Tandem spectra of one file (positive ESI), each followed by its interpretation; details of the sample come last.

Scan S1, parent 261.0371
80.9743:6[H2O3P+] 81.0356:6 84.0819:8 85.0287:23[C4H5O2+] 97.0286:12[C5H5O2+] 98.9842:100[H4O4P+] 101.0602:4[C5H9O2+] 112.0762:8 116.9937:6 127.0384:7[C6H7O3+] 128.0707:7 142.0876:8 145.0484:6 154.9434:8 158.0797:5 172.9520:7 180.1023:5 198.1102:4 218.9289:5 236.9440:7 244.1194:9 254.9488:5
Result: Ion C6H14O9P+, likely [M+H]+ of C6H13O9P; structure open. (p = 0.81). Eluted at 0.3 min.
Chance of each structure for C6H13O9P [M+H]+: fructose 1-phosphate, O=C(COP(=O)(O)O)C(O)C(O)C(O)CO (0.19); not listed (0.81)

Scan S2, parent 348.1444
100.0757:18 107.0486:7[C7H7O+] 207.0819:11[C15H11O+] 221.0946:20 225.0920:56[C15H13O2+] 231.0302:7[C12H7O5+] 239.1062:9[C16H15O2+] 249.0441:12 249.0924:57[C17H13O2+ loss of CH9NO4] 250.0939:12 253.0864:10[C16H13O3+ loss of C2H9NO3] 267.0573:9 267.1022:100[C17H15O3+ loss of CH7NO3] 268.1064:17 277.0858:11[C18H13O3+ loss of H9NO3] 295.0956:57 296.1014:7 307.0638:9 317.1062:9 325.0753:27 343.0869:36 344.0894:6
Result: Tentative composition C18H22NO6+. A better scan would help confirm this. (p = 0.90). Eluted at 3.7 min.

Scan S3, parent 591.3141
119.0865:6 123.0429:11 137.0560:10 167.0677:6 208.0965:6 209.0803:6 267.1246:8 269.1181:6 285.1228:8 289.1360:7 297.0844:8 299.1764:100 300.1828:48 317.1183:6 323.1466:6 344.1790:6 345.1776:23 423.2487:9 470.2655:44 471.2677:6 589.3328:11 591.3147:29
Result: By mass alone: 119.0865 C9H11+. Eluted at 4.4 min.

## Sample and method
Organism: Rhinoceros unicornis
Acquired on: maXis
Study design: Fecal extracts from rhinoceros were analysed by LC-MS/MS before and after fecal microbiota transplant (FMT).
Method: maXis C18 UHPLC positive
Extract: methanol
Material: feces
Dataset: SD Zoo - Rhino FMT - Maxis
Keywords: Rhino, fecal
Repository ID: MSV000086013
